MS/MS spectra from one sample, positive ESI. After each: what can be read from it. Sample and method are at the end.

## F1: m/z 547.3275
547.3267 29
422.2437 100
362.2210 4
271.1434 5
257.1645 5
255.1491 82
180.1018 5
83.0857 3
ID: Ion C32H43N4O4+, likely [M+H]+ of C32H42N4O4; structure open. Class: Tetrapyrroles and derivatives. Observed at 294 s.
Fragment ions: 547.3267: precursor; 422.2437: C25H32N3O3+ loss of C7H11NO; 271.1434: C16H19N2O2+; 257.1645: C16H21N2O+; 255.1491: C16H19N2O+; 180.1018: C10H14NO2+

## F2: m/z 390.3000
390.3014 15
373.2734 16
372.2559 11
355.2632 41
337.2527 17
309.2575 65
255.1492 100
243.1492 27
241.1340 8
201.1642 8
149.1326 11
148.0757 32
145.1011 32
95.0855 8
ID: Tentative composition C24H40NO3+. Observed at 295 s.
Fragment ions: 390.3014: precursor; 373.2734: C24H37O3+ loss of NH3; 355.2632: C24H35O2+ loss of H2O + NH3; 337.2527: C24H33O+ loss of 2 H2O + NH3; 309.2575: C23H33+ loss of CH7NO3; 201.1642: C15H21+ loss of C9H19NO3; 149.1326: C11H17+; 148.0757: C9H10NO+; 145.1011: C11H13+; 95.0855: C7H11+

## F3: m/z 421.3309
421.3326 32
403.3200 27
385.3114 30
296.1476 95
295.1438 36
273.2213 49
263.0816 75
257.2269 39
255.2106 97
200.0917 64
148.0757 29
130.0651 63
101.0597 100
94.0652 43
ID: Tentative composition C26H45O4+. Another ion of the same compound would help confirm this. Observed at 295 s.

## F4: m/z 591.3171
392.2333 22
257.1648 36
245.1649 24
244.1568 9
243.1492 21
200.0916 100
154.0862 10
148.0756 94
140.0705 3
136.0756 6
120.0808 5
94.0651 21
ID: Ion C33H43N4O6+, likely [M+H]+ of C33H42N4O6; structure open. Class: Tetrapyrroles and derivatives. Observed at 296 s.
Fragment ions: 392.2333: C24H30N3O2+ loss of C9H13NO4; 257.1648: C16H21N2O+; 245.1649: C15H21N2O+; 243.1492: C15H19N2O+; 200.0916: C9H14NO4+; 154.0862: C8H12NO2+; 148.0756: C9H10NO+; 136.0756: C8H10NO+; 120.0808: C8H10N+; 94.0651: C6H8N+

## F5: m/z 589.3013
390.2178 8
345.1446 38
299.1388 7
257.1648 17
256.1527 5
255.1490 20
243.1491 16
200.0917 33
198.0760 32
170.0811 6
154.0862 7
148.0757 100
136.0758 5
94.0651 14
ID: [M+H]+ of C33H40N4O6; a weak lead is C=CC1=C(C)C(=O)NC1Cc1[nH]c(Cc2[nH]c3c(c2C)C(=O)CC3=C2NC(C(=O)O)C(C)C2CCC(=O)O)c(CC)c1C or something close to it. Class: Tetrapyrroles and derivatives. Observed at 297 s.
Possible structures for C33H40N4O6 [M+H]+ (probability): C=CC1=C(C)C(=O)NC1Cc1[nH]c(Cc2[nH]c3c(c2C)C(=O)CC3=C2NC(C(=O)O)C(C)C2CCC(=O)O)c(CC)c1C (0.22); C=CC1=C(C)C(=O)NC1Cc1[nH]c(Cc2[nH]c3c(c2C)C(=O)CC3=C2NC(CC(=O)O)C(C)C2CC(=O)O)c(CC)c1C (0.04); something else (0.74)
Fragment ions: 390.2178: C24H28N3O2+ loss of C9H13NO4; 345.1446: C18H21N2O5+; 299.1388: C17H19N2O3+; 257.1648: C16H21N2O+; 255.1490: C16H19N2O+; 243.1491: C15H19N2O+; 200.0917: C9H14NO4+; 198.0760: C9H12NO4+; 170.0811: C8H12NO3+; 154.0862: C8H12NO2+; 148.0757: C9H10NO+; 136.0758: C8H10NO+; 94.0651: C6H8N+

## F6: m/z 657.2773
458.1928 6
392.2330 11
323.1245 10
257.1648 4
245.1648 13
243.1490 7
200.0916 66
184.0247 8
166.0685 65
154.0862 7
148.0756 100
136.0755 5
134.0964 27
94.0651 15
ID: By mass alone: 154.0862 C8H12NO2+, 134.0964 C9H12N+, 94.0651 C6H8N+. Formula: undetermined. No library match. Observed at 298 s.

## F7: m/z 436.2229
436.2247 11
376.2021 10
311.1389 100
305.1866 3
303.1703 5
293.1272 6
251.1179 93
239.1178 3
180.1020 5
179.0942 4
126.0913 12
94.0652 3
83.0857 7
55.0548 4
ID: Tentative composition C25H30N3O4+. Observed at 298 s.
Fragment ions: 436.2247: precursor; 376.2021: C23H26N3O2+ loss of C2H4O2; 311.1389: C18H19N2O3+ loss of C7H11NO; 303.1703: C17H23N2O3+ loss of C8H7NO; 251.1179: C16H15N2O+ loss of C9H15NO3; 180.1020: C10H14NO2+; 126.0913: C7H12NO+; 83.0857: C6H11+

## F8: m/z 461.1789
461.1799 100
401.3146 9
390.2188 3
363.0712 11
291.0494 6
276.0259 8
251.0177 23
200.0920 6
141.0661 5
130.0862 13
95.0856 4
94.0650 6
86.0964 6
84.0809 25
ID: By mass alone: 141.0661 C6H9N2O2+, 130.0862 C6H12NO2+, 95.0856 C7H11+, 94.0650 C6H8N+, 86.0964 C5H12N+, 84.0809 C5H10N+. Often a marker: 86.0964 (leucine or isoleucine immonium), 84.0809 (lysine or pipecolate immonium); isomers are possible. Formula: undetermined. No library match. Observed at 299 s.

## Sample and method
Source given for the study: environmental samples
Instrument: Q Exactive
Method: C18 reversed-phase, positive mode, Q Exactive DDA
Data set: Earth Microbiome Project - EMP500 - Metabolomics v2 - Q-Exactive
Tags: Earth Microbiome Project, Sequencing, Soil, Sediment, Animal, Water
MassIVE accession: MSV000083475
